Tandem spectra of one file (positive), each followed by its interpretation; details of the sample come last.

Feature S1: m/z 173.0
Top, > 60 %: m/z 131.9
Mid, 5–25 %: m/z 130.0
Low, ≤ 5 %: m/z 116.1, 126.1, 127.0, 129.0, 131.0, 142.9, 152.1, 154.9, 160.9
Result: Likely inorganic or metal-containing ion. RT = 1.2 min

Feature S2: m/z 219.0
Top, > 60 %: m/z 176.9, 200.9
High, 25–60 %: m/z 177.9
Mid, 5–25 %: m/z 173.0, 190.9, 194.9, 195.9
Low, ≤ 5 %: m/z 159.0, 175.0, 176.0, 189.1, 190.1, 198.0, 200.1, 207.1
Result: Likely inorganic or metal-containing ion. RT = 1.2 min

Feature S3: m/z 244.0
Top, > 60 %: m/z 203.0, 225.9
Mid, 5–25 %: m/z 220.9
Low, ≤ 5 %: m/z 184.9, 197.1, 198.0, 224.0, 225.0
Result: Likely inorganic or metal-containing ion. RT = 1.2 min

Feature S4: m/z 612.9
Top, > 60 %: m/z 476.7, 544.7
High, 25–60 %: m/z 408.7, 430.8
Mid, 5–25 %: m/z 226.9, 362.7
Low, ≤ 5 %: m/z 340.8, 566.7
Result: Likely inorganic or metal-containing ion. RT = 1.3 min

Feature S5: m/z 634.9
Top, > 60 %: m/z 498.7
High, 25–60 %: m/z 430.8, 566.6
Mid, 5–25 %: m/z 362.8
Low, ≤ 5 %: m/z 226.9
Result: Likely inorganic or metal-containing ion. RT = 1.3 min

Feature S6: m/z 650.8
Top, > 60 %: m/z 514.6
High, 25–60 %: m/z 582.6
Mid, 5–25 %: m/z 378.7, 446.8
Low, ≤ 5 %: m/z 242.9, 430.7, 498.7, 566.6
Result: Likely inorganic or metal-containing ion. RT = 1.4 min

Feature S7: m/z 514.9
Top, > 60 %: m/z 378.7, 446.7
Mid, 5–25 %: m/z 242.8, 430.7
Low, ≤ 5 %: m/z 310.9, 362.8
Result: Likely inorganic or metal-containing ion. RT = 1.4 min

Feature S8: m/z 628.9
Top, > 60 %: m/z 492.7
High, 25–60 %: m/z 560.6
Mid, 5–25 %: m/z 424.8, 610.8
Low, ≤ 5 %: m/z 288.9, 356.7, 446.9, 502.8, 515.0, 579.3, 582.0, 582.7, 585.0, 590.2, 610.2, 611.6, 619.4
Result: Likely inorganic or metal-containing ion. RT = 1.4 min

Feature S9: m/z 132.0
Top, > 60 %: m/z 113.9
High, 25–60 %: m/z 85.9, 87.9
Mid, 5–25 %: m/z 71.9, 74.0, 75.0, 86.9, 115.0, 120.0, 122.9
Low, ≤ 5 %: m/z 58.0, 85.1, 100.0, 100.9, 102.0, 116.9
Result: Likely inorganic or metal-containing ion. RT = 1.5 min

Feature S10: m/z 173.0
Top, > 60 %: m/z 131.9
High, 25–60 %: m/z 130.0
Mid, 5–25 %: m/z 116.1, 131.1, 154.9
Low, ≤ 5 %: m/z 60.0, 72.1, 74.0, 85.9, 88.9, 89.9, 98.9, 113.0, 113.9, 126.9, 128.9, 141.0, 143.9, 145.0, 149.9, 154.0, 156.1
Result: Likely inorganic or metal-containing ion. RT = 2.1 min

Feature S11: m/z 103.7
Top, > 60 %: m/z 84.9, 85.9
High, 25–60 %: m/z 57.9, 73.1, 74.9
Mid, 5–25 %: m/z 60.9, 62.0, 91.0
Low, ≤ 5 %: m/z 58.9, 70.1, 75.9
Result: Likely inorganic or metal-containing ion. RT = 3.1 min

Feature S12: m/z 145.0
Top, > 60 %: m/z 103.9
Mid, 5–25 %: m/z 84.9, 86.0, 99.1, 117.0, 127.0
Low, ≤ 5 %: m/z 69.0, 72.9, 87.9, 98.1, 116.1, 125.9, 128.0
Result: Likely inorganic or metal-containing ion. RT = 24.8 min

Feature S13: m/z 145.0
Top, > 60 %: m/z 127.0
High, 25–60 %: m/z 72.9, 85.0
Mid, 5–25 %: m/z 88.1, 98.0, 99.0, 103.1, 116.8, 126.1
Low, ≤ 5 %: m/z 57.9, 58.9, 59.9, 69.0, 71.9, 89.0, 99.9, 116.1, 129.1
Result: Likely inorganic or metal-containing ion. RT = 25.2 min

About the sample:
Organism: Spheciospongia vesparium
MS platform: 7T LTQ FT Ultra, Thermo Fisher Scientific
Sample metadata: method: reverse phase LC, positive ESI, FT-ICR; treatment: exhalent seawater; setting: near-shore hard bottom reef; material: seawater dissolved organic matter extract
Dataset: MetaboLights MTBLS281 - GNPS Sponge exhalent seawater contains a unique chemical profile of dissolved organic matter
Tags: Coral reef sea water
Accession: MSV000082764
